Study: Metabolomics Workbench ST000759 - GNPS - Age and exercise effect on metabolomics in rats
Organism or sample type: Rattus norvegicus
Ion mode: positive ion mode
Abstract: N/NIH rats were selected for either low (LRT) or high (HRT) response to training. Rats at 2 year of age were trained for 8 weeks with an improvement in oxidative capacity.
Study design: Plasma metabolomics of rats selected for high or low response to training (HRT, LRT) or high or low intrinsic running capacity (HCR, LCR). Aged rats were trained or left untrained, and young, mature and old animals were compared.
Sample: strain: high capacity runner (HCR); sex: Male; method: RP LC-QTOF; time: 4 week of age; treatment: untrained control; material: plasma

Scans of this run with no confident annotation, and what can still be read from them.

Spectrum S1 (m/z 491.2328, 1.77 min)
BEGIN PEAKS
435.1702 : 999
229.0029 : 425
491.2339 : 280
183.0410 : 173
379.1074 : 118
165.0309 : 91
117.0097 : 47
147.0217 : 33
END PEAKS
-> Tentative composition C23H41O7P2+. Likely class: Benzene and substituted derivatives.
Fragment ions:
491.2339 C23H41O7P2+ (precursor)
435.1702 C19H33O7P2+ loss of C4H8
379.1074 C15H25O7P2+
229.0029 C5H11O6P2+
165.0309 C5H10O4P+

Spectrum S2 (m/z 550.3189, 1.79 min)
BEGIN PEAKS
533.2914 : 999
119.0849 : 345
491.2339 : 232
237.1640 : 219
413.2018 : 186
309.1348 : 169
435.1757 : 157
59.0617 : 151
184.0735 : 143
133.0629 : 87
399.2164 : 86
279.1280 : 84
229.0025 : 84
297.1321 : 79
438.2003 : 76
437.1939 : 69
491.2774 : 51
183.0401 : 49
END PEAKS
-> Tentative formulas, best first: C23H42F2N7O6+ (score 0.39, explains 88%). Neutral losses: NH3 to 533.2914. By mass alone: 59.0617 C2H7N2+.

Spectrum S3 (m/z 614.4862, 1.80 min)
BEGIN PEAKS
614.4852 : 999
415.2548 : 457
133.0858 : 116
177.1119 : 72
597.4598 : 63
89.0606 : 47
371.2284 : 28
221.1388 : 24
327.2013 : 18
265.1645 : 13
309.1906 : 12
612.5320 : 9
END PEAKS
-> Likely formula C31H64O10 ([M+NH4]+, ion C31H68NO10+).
Ranked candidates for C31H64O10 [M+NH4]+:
CCCCCCCCCCCCCOCCOCCOCCOCCOCCOCCOCCOCCOCCO (5%)
CCCCCCCC(CCCCC)OCCOCCOCCOCCOCCOCCOCCOCCOCCO (5%)
CCCCCCCCCCCC(C)OCCOCCOCCOCCOCCOCCOCCOCCOCCO (in silico) (3%)
other (87%)
Fragment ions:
614.4852 C31H68NO10+ (precursor)
597.4598 C31H65O10+ loss of NH3
415.2548 C18H39O10+
371.2284 C16H35O9+
221.1388 C10H21O5+
177.1119 C8H17O4+
133.0858 C6H13O3+
89.0606 C4H9O2+

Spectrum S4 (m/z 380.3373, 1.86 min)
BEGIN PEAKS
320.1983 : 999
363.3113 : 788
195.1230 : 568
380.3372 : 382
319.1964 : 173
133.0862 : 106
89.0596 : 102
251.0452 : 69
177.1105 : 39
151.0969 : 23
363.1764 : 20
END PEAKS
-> Composition C20H46NO5+; not identified further. Likely class: Organooxygen compounds.
Fragment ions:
380.3372 C20H46NO5+ (precursor)
363.3113 C20H43O5+ loss of NH3
195.1230 C8H19O5+

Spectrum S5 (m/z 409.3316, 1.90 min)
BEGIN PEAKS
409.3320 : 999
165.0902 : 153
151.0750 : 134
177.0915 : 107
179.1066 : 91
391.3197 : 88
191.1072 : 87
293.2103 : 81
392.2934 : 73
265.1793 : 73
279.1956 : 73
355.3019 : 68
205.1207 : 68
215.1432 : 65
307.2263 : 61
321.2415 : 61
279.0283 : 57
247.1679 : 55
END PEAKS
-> Tentative composition C25H45O4+. This scan alone may not settle the call.
Fragment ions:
409.3320 C25H45O4+ (precursor)
391.3197 C25H43O3+ loss of H2O
355.3019 C25H39O+ loss of 3 H2O
321.2415 C20H33O3+ loss of C5H12O
307.2263 C19H31O3+
293.2103 C18H29O3+
279.1956 C17H27O3+
265.1793 C16H25O3+
215.1432 C15H19O+
191.1072 C12H15O2+
179.1066 C11H15O2+
177.0915 C11H13O2+
165.0902 C10H13O2+
151.0750 C9H11O2+

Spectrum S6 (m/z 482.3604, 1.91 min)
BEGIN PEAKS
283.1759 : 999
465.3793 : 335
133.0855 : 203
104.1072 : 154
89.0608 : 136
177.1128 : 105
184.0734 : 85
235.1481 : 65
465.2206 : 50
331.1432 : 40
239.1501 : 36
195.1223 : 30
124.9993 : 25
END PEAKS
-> Tentative composition C24H53NO6P+.

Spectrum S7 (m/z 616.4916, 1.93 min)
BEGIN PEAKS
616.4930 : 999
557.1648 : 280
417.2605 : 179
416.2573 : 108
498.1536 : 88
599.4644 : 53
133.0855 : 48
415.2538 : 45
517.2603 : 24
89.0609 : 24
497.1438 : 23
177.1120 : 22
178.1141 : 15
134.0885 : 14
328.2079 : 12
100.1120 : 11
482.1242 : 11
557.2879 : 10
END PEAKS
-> Tentative composition C31H68NO10+. The selected precursor is its M+2 isotope peak.

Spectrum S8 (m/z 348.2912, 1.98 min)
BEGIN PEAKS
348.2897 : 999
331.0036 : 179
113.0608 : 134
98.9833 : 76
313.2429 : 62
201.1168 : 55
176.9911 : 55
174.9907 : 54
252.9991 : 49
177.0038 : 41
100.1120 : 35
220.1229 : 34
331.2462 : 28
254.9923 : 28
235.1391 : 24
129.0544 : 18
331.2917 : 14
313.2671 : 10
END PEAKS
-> Tentative composition C22H38NO2+. This scan alone may not settle the call.

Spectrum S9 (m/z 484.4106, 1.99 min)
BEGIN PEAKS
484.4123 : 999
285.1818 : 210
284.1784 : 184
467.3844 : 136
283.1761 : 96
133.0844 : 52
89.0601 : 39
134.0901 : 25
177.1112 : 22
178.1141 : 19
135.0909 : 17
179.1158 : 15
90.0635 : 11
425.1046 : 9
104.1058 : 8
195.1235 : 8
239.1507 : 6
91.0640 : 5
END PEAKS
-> Neutral losses: NH3 to 467.3844. By mass alone: 89.0601 C4H9O2+. Often a marker: 89.0601 (polyethylene glycol unit); isomers are possible.

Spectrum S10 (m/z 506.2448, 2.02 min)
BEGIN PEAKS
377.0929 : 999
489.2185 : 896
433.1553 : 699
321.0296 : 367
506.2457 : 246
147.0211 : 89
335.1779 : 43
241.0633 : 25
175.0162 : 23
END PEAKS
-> Likely formula C23H38O7P2 ([M+NH4]+, ion C23H42NO7P2+).
Ranked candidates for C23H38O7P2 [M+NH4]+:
CC(C)(C)c1cc(C(C)(C)C)c(OP2OCC3(CO2)COP(=O)(O)OC3)c(C(C)(C)C)c1 (in silico) (18%)
other (82%)
Fragment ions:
506.2457 C23H42NO7P2+ (precursor)
489.2185 C23H39O7P2+ loss of NH3
433.1553 C19H31O7P2+ loss of C4H11N
377.0929 C15H23O7P2+
335.1779 C19H28O3P+
321.0296 C11H15O7P2+
147.0211 C5H8O3P+

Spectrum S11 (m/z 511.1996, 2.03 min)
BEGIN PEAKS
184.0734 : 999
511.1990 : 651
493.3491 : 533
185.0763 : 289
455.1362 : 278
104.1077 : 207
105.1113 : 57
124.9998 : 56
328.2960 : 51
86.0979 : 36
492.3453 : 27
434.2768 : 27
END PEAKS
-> Neutral losses: C4H8 to 455.1362. By mass alone: 104.1077 C5H14NO+. Often a marker: 104.1077 (choline); isomers are possible.

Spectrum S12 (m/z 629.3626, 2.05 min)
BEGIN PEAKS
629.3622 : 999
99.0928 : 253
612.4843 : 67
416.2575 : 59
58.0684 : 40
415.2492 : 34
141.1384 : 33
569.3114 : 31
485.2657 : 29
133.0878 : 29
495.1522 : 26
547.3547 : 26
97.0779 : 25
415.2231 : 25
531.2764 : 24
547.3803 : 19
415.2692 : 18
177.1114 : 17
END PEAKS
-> By mass alone: 141.1384 C8H17N2+, 99.0928 C5H11N2+.

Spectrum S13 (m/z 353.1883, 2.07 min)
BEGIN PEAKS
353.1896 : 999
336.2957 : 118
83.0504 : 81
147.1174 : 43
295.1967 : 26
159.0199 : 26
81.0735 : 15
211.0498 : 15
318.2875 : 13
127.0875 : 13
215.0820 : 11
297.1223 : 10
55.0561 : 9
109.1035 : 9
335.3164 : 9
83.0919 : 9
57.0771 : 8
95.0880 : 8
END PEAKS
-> By mass alone: 147.1174 C11H15+, 127.0875 C6H11N2O+, 83.0504 C5H7O+.

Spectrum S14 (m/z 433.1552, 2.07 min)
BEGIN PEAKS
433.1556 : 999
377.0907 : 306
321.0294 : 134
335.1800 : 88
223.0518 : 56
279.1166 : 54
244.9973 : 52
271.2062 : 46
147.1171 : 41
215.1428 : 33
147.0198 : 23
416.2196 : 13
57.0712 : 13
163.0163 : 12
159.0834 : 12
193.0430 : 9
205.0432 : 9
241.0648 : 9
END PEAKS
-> Tentative formulas, best first: C24H27NaO4P+ (score 0.09, explains 86%). Neutral losses: C4H8 to 377.0907, H3PO4 to 335.1800. By mass alone: 147.1171 C11H15+.

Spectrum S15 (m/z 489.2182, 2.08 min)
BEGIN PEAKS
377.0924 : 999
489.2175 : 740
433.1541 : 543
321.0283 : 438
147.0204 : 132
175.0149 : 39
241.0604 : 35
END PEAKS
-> Tentative composition C23H39O7P2+. Another ion of the same compound would help confirm this.
Fragment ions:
489.2175 C23H39O7P2+ (precursor)
433.1541 C19H31O7P2+ loss of C4H8
377.0924 C15H23O7P2+
321.0283 C11H15O7P2+
147.0204 C5H8O3P+

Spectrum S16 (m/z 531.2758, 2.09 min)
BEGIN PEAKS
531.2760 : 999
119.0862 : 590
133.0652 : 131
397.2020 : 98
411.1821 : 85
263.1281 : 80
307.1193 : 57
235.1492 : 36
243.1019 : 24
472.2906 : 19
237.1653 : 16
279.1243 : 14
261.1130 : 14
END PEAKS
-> Tentative composition C33H39O6+. Another ion of the same compound would help confirm this.
Fragment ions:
531.2760 C33H39O6+ (precursor)
411.1821 C24H27O6+
397.2020 C24H29O5+
307.1193 C16H19O6+
263.1281 C15H19O4+
243.1019 C15H15O3+
235.1492 C18H19+
133.0652 C9H9O+
119.0862 C9H11+

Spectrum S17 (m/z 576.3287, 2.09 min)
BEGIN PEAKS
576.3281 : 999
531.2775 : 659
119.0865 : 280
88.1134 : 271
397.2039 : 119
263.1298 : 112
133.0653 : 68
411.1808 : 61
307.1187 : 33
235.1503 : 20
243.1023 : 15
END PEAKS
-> By mass alone: 119.0865 C9H11+, 88.1134 C5H14N+.

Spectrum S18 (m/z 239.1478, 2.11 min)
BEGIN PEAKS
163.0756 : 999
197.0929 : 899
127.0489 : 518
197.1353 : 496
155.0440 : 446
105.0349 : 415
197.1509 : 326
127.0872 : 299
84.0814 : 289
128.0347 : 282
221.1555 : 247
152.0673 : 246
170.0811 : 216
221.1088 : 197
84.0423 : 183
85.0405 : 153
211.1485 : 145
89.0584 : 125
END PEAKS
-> By mass alone: 85.0405 C3H5N2O+, 84.0814 C5H10N+. Often a marker: 84.0814 (lysine or pipecolate immonium); isomers are possible.

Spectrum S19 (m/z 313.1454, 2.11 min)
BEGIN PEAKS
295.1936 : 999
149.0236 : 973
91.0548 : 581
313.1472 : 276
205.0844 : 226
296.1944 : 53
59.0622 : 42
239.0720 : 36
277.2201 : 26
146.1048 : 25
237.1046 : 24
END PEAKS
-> Composition C19H21O4+; not identified further. Likely class: Benzene and substituted derivatives. This scan alone may not settle the call.
Fragment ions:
313.1472 C19H21O4+ (precursor)
149.0236 C8H5O3+
91.0548 C7H7+

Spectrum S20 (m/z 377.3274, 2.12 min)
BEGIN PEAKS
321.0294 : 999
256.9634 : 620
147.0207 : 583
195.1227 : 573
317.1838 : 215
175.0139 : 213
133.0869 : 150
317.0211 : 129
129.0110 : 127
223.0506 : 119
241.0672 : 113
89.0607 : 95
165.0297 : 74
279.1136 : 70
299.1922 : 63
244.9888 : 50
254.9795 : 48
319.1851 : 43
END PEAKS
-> Tentative composition C21H45O5+.

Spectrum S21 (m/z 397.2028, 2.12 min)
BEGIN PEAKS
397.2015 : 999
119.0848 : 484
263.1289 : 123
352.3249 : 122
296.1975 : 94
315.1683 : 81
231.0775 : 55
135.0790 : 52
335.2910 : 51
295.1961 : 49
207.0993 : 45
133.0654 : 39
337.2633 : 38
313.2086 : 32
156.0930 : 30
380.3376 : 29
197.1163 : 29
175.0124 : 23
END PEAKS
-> Likely formula C24H28O5 ([M+H]+, ion C24H29O5+). This scan alone may not settle the call.
Ranked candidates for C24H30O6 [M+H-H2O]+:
Dimethyldibenzylidene sorbitol, Cc1ccc(C2OC3COC(c4ccc(C)c(C)c4)OC3C(C(O)CO)O2)cc1C (17%)
Cc1ccc(C)c(C2OC3COC(c4cc(C)ccc4C)OC3C(C(O)CO)O2)c1 (4%)
other (79%)
Fragment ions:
397.2015 C24H29O5+ (precursor)
263.1289 C15H19O4+
197.1163 C11H17O3+
133.0654 C9H9O+
119.0848 C9H11+

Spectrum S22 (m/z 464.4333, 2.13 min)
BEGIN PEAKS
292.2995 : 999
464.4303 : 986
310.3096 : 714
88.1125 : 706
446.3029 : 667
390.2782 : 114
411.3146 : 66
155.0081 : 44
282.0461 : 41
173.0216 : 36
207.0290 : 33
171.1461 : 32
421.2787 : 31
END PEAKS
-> By mass alone: 88.1125 C5H14N+.

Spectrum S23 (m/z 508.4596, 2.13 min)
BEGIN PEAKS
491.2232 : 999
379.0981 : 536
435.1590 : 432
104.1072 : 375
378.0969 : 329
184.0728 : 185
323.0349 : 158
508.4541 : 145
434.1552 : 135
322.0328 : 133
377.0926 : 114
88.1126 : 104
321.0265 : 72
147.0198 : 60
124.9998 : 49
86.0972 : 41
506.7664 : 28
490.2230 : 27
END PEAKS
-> Tentative composition C28H62NO6+. This spectrum alone may not be enough to confirm it.

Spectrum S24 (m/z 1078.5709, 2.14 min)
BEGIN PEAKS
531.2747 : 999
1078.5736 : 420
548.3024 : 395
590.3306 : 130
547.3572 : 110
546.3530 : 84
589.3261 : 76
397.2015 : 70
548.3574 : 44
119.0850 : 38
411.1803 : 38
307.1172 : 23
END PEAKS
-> Tentative composition C66H80NO12+. Another ion of the same compound would help confirm this. Much of the strong signal is not assigned to this ion.

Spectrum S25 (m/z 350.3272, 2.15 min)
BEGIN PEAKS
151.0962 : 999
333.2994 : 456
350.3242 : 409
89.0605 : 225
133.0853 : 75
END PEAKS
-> Tentatively 2-[2-(2-tridecoxyethoxy)ethoxy]ethanol, CCCCCCCCCCCCCOCCOCCOCCO or a related isomer (C19H40O4, [M+NH4]+). Likely class: Organooxygen compounds.
Ranked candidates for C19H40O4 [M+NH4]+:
2-[2-(2-tridecoxyethoxy)ethoxy]ethanol, CCCCCCCCCCCCCOCCOCCOCCO (51%)
other (49%)
Fragment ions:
350.3242 C19H44NO4+ (precursor)
333.2994 C19H41O4+ loss of NH3
151.0962 C6H15O4+
